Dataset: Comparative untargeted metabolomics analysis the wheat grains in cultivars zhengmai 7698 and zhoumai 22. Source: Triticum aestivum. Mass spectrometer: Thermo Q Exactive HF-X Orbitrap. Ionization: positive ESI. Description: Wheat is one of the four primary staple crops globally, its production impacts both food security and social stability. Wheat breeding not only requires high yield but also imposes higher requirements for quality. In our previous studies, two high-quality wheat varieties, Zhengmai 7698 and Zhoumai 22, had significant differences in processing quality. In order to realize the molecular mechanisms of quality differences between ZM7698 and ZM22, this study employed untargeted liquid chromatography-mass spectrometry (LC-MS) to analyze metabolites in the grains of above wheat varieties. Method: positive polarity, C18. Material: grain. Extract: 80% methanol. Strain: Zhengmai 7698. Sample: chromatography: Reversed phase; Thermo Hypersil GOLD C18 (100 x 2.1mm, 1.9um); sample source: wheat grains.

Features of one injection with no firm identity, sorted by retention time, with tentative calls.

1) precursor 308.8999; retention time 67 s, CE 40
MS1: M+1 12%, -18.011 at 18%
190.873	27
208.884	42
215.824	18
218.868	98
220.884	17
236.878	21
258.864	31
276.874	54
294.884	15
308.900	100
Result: Likely inorganic or metal-containing ion. Estimated probability 0.80.

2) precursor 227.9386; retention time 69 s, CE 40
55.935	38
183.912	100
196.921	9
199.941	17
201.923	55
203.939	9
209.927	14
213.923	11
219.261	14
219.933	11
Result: Likely inorganic or metal-containing ion. Estimated probability 0.80.

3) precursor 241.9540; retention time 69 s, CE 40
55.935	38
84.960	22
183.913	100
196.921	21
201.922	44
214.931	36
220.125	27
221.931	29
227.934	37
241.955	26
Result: Likely inorganic or metal-containing ion. Estimated probability 0.80.

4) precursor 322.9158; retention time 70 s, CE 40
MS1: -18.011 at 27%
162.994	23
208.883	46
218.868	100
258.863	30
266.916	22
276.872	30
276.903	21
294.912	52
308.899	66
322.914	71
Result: Likely inorganic or metal-containing ion. Estimated probability 0.80.

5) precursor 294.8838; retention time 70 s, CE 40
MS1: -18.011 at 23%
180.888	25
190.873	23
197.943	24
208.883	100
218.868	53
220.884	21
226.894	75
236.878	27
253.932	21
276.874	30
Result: Likely inorganic or metal-containing ion. Estimated probability 0.80.

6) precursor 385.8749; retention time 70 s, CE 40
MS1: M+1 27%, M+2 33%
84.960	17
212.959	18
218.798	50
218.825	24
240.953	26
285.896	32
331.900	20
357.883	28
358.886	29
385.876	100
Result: Likely inorganic or metal-containing ion. Estimated probability 0.65.

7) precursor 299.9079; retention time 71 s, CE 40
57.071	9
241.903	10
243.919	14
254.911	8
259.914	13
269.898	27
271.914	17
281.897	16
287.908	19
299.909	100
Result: Likely inorganic or metal-containing ion. Estimated probability 0.80.

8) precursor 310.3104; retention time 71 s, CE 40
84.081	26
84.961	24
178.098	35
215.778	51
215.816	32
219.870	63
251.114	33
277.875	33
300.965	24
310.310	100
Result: Best ion formula, uncertain: C20H40NO+. This spectrum alone may not be enough to confirm it. Some main peaks are unassigned, so the spectrum may be mixed. The spectrum may be mixed.

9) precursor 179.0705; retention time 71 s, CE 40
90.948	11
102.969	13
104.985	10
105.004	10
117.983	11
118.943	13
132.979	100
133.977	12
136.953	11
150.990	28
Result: Best ion formula, uncertain: C10H11O3+. This spectrum alone may not be enough to confirm it. Some main peaks are unassigned, so the spectrum may be mixed. The spectrum may be mixed.

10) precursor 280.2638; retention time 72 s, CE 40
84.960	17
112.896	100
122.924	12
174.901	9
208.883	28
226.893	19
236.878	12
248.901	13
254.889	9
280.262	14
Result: Best ion formula, uncertain: C18H34NO+. This spectrum alone may not be enough to confirm it. Some main peaks are unassigned, so the spectrum may be mixed. The spectrum may be mixed.

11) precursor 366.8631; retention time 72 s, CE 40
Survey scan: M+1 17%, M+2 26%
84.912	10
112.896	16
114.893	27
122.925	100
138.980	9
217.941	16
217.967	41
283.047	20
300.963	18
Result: Likely inorganic or metal-containing ion. Estimated probability 0.65.

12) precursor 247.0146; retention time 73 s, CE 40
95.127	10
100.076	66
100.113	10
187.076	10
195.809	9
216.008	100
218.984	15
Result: Likely inorganic or metal-containing ion. This scan alone may not settle the call. Estimated probability 0.78.

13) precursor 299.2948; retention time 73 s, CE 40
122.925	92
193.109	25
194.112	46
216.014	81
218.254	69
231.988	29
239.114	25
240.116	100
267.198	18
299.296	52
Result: Ion formula C19H39O2+; adduct and structure open. This scan alone may not settle the call. Some main peaks are unassigned, so the spectrum may be mixed. The spectrum may be mixed.

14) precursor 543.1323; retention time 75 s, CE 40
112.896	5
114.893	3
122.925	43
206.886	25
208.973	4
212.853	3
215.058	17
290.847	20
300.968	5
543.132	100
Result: Best ion formula, uncertain: C21H28NaO15+. This scan alone may not settle the call. Some main peaks are unassigned, so the spectrum may be mixed. The spectrum may be mixed.

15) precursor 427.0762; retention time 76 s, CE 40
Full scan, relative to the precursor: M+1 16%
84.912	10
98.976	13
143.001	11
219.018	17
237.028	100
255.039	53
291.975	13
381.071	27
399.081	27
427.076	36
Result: Neutral losses: CO to 399.081, CH2O2 to 381.071.
